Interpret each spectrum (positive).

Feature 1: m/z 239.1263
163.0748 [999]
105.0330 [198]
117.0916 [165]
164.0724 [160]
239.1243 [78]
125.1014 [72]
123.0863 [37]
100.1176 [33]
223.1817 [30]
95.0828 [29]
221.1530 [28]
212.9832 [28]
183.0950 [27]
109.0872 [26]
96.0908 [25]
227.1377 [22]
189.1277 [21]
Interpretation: Ion C13H19O4+, likely [M+H]+ of C13H18O4; structure open. Likely class: Benzene and substituted derivatives. This scan alone may not settle the call. Observed at 4.5 min.
Fragment ions: 163.0748: C10H11O2+; 117.0916: C6H13O2+; 105.0330: C7H5O+
Ranked candidates for C13H18O4 [M+H]+: 1-(2-hydroxypropoxy)propan-2-yl benzoate, CC(O)COCC(C)OC(=O)c1ccccc1 (0.29); 1-(1-hydroxypropan-2-yloxy)propan-2-yl benzoate, CC(CO)OCC(C)OC(=O)c1ccccc1 (0.06); not listed (0.65)

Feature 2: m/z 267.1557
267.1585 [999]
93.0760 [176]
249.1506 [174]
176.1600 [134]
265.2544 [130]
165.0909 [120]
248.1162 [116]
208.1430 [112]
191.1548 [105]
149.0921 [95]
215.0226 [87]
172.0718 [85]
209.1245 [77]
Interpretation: Tentative composition C15H23O4+. This scan alone may not settle the call. Observed at 4.5 min.

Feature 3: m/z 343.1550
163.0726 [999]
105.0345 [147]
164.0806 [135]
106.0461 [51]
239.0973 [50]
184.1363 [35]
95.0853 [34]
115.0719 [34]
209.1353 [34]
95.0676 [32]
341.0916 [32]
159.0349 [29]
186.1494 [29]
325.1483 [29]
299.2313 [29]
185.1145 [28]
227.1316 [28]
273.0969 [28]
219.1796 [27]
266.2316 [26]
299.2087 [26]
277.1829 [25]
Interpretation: Composition C20H23O5+; not identified further. This scan alone may not settle the call. Much of the strong signal is not assigned to this ion. Observed at 4.5 min.

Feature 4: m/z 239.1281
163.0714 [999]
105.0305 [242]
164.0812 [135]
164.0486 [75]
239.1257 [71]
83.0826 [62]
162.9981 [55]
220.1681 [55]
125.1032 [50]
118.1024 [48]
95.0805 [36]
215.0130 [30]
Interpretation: Composition C13H19O4+; not identified further. This scan alone may not settle the call. Much of the strong signal is not assigned to this ion. Observed at 4.5 min.

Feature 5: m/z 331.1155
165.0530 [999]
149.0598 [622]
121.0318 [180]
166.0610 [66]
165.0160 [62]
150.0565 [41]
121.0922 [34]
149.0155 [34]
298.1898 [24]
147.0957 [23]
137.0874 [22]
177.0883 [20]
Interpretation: Ion C18H19O6+, likely [M+H]+ of C18H18O6; structure open. This scan alone may not settle the call. Observed at 4.6 min.
Fragment ions: 165.0530: C9H9O3+; 149.0598: C9H9O2+

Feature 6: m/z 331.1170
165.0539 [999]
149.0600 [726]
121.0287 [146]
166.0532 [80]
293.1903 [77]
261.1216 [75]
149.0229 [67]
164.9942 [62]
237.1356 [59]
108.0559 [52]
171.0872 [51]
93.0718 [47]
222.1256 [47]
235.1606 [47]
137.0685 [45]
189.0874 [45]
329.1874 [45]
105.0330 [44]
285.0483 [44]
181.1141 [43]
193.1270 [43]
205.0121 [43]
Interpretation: Tentative composition C18H19O6+. Observed at 4.6 min.
Fragment ions: 165.0539: C9H9O3+; 149.0600: C9H9O2+; 149.0229: C8H5O3+; 121.0287: C7H5O2+; 105.0330: C7H5O+

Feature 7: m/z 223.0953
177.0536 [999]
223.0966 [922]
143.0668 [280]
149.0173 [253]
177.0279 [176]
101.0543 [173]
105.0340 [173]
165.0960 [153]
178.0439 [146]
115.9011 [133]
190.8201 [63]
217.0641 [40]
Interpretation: [M+H]+ of C12H14O4; best candidate, uncertain: ethyl (E)-3-(4-hydroxy-3-methoxyphenyl)prop-2-enoate, CCOC(=O)C=Cc1ccc(O)c(OC)c1. Observed at 4.7 min.

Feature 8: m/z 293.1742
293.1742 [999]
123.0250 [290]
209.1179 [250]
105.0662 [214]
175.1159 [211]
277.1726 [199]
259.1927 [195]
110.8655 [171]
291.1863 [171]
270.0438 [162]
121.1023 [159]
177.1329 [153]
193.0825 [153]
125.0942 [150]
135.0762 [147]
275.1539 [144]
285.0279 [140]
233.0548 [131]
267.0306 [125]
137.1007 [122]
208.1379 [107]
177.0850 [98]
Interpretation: Tentative composition C17H25O4+. This scan alone may not settle the call. Much of the strong signal is not assigned to this ion. Observed at 4.7 min.

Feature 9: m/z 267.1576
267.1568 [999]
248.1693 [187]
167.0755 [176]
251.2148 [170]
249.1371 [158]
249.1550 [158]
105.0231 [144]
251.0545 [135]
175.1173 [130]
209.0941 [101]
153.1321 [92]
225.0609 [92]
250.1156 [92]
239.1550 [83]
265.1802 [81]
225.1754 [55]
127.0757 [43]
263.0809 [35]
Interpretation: Tentative composition C15H23O4+. This scan alone may not settle the call. Observed at 4.7 min.

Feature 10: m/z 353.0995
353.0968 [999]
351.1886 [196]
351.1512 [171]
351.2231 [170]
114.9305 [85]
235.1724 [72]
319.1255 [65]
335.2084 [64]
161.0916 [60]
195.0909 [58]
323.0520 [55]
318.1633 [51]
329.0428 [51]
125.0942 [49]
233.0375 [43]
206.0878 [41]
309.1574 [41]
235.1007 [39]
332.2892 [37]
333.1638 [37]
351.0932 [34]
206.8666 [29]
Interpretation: Tentative composition C18H18NaO6+. Another ion of the same compound would help confirm this. Observed at 4.7 min.

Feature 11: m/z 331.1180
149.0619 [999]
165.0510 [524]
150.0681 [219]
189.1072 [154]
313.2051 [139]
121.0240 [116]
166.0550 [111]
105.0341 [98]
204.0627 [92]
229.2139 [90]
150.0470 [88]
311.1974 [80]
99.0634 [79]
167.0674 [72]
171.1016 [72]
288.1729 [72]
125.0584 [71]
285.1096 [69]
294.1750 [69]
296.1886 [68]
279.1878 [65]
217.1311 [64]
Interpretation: Composition C18H19O6+; not identified further. This scan alone may not settle the call. Much of the strong signal is not assigned to this ion. Observed at 4.7 min.

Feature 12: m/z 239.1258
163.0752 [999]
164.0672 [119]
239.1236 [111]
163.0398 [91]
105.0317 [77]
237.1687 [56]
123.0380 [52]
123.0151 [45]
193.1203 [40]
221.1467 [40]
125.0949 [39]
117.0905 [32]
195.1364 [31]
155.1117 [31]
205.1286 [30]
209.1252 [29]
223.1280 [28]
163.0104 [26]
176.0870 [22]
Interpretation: Ion C13H19O4+, likely [M+H]+ of C13H18O4; structure open. Likely class: Benzene and substituted derivatives. This scan alone may not settle the call. Observed at 4.7 min.
Fragment ions: 193.1203: C12H17O2+; 163.0752: C10H11O2+

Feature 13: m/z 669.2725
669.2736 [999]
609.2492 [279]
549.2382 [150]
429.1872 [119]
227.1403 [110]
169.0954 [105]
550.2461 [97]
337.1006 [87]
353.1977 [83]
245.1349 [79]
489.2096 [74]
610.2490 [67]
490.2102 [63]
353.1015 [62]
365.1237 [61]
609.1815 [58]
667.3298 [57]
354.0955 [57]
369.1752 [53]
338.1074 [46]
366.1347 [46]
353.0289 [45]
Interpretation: Neutral losses: C2H4O2 to 609.2492, C6H12O6 to 489.2096. No formula scored well. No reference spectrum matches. Observed at 4.7 min.

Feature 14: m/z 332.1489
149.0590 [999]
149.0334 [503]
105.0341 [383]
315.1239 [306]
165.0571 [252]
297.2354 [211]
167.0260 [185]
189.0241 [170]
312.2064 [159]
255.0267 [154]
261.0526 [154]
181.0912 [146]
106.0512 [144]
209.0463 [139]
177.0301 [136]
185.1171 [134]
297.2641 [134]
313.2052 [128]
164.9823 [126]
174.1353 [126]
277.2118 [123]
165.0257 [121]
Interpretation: Tentative composition C18H22NO5+. Observed at 4.7 min.
Fragment ions: 315.1239: C18H19O5+; 209.0463: C10H9O5+; 185.1171: C10H17O3+; 149.0590: C9H9O2+; 106.0512: C3H8NO3+; 105.0341: C7H5O+
Ranked candidates for C18H18O5 [M+NH4]+: Diethylene glycol dibenzoate, O=C(OCCOCCOC(=O)c1ccccc1)c1ccccc1 (0.21); not listed (0.79)

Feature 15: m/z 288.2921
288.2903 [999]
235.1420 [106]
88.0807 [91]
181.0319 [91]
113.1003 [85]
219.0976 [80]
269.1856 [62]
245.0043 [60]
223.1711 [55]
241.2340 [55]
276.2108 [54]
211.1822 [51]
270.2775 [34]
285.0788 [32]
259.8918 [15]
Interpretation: Tentative composition C17H38NO2+. This scan alone may not settle the call. Observed at 4.7 min.

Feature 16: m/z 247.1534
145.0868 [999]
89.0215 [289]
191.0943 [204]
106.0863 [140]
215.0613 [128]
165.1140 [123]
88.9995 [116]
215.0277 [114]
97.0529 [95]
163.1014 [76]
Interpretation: Ion C12H23O5+, likely [M+H]+ of C12H22O5; structure open. This scan alone may not settle the call. Observed at 4.7 min.
Fragment ions: 165.1140: C7H17O4+; 145.0868: C7H13O3+
Ranked candidates for C12H22O5 [M+H]+: dibutyl (s)-malate, CCCCOC(=O)CC(O)C(=O)OCCCC (0.17); butyl 2-(2-butoxy-2-oxoethoxy)acetate, CCCCOC(=O)COCC(=O)OCCCC (0.05); not listed (0.78)

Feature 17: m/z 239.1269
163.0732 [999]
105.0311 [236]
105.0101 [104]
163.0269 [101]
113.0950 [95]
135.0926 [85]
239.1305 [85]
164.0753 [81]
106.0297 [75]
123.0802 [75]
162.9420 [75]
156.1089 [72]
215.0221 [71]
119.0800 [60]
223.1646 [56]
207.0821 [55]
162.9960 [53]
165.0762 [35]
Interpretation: Composition C13H19O4+; not identified further. This scan alone may not settle the call. Much of the strong signal is not assigned to this ion. Observed at 4.7 min.

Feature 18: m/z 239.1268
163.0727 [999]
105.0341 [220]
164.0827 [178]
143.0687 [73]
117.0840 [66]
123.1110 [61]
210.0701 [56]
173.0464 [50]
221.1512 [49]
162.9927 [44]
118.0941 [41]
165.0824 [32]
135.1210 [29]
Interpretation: Composition C13H19O4+; not identified further. This scan alone may not settle the call. Much of the strong signal is not assigned to this ion. Observed at 4.8 min.

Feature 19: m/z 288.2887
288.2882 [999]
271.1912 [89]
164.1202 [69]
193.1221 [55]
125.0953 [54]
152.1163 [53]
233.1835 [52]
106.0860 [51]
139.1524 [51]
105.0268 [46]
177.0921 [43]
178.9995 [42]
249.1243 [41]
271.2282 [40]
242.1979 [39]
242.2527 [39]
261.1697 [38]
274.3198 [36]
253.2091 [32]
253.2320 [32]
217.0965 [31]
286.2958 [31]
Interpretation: Tentative composition C17H38NO2+. This scan alone may not settle the call. Observed at 4.8 min.

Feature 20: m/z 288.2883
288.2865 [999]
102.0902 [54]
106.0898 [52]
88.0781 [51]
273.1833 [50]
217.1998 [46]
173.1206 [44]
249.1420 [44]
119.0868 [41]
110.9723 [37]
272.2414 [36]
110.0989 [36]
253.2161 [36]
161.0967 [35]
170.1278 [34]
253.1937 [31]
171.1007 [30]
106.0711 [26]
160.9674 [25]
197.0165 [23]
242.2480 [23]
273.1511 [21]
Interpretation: Tentative composition C17H38NO2+. Observed at 4.8 min.

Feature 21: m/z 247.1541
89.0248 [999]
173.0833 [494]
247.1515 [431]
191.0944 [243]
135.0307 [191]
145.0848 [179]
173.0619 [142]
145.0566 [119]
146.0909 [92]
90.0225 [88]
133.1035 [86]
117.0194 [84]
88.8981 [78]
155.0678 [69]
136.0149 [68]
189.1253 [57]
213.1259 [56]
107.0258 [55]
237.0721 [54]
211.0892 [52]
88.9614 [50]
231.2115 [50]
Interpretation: Ion C12H23O5+, likely [M+H]+ of C12H22O5; structure open. This scan alone may not settle the call. Observed at 4.8 min.
Fragment ions: 247.1515: C12H23O5+ precursor; 145.0848: C7H13O3+; 135.0307: C4H7O5+; 117.0194: C4H5O4+; 89.0248: C3H5O3+
Ranked candidates for C12H22O5 [M+H]+: dibutyl (s)-malate, CCCCOC(=O)CC(O)C(=O)OCCCC (0.17); butyl 2-(2-butoxy-2-oxoethoxy)acetate, CCCCOC(=O)COCC(=O)OCCCC (0.05); not listed (0.78)

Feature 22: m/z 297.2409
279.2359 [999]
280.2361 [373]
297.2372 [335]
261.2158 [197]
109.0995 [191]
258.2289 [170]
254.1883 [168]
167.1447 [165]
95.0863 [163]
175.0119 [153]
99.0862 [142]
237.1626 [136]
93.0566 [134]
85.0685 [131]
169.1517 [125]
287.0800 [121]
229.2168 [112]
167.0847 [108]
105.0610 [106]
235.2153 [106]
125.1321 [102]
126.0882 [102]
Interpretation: Tentative composition C18H33O3+. Much of the strong signal is not assigned to this ion. Observed at 4.8 min.

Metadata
Organism or sample type: Homo sapiens
Mass spectrometer: maXis
Extract: 80% methanol
Material: skin swab
Clinical group: deceased
Treatment: decomposition of donor body outdoors
Method: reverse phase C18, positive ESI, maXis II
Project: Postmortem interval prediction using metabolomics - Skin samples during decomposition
